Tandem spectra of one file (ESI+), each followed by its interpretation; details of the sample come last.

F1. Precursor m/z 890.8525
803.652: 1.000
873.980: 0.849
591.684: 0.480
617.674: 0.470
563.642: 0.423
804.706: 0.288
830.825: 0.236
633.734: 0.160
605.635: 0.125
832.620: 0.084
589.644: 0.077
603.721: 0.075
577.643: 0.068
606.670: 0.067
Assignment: Best ion formula, uncertain: C57H112NO5+. A better scan would help confirm this. Some main peaks are unassigned, so the spectrum may be mixed. Elutes at 30.1 min.

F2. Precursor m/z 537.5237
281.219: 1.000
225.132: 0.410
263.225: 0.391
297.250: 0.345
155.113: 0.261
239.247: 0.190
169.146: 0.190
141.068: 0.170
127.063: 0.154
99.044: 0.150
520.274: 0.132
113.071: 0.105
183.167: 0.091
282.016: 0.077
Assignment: Small ions: 113.071 C5H9N2O+, 99.044 C5H7O2+. No formula scored well. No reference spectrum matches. Elutes at 30.3 min.

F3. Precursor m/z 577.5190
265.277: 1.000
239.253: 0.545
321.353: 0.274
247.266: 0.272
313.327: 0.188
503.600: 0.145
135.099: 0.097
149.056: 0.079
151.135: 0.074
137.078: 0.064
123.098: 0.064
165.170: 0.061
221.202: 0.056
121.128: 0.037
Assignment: Composition C37H69O4+; not identified further. A better scan would help confirm this. Some main peaks are unassigned, so the spectrum may be mixed. Elutes at 30.3 min.

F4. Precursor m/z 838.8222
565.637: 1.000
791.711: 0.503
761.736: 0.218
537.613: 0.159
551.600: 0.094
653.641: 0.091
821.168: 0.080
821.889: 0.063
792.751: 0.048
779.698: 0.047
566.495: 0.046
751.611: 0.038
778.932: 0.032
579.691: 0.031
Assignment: Best ion formula, uncertain: C53H108NO5+. A better scan would help confirm this. Elutes at 30.5 min.

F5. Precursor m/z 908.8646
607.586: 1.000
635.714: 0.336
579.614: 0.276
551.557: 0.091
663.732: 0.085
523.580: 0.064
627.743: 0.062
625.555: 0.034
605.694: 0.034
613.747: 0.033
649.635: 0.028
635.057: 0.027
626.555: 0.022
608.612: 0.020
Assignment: Best ion formula, uncertain: C57H114NO6+. Elutes at 30.7 min.

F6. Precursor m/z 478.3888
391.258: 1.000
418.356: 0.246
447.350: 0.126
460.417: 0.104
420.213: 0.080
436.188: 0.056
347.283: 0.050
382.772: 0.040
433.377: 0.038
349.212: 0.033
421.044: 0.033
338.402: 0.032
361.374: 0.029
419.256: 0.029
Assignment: Best ion formula, uncertain: C29H52NO4+. A better scan would help confirm this. Some main peaks are unassigned, so the spectrum may be mixed. Elutes at 30.7 min.

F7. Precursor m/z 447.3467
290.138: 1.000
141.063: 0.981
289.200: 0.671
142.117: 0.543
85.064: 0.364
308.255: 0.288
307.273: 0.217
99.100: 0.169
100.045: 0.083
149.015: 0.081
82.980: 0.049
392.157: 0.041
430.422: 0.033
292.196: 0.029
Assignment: Best ion formula, uncertain: C28H47O4+. Some main peaks are unassigned, so the spectrum may be mixed. Elutes at 30.9 min.

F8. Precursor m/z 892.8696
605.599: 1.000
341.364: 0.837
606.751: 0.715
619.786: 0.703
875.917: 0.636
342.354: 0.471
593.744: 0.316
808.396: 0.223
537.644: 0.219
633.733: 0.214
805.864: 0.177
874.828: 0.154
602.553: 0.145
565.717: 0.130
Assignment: Best ion formula, uncertain: C57H114NO5+. Elutes at 31.1 min.

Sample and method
Organism or sample type: Homo sapiens
Instrument: LTQ Orbitrap Velos
Method: positive ion mode lipidomics, LC-MS/MS
Genotype: ZIKV NS4B expression
Material: cultured cells (lipid extract)
Strain: HEK293T cell line
Project: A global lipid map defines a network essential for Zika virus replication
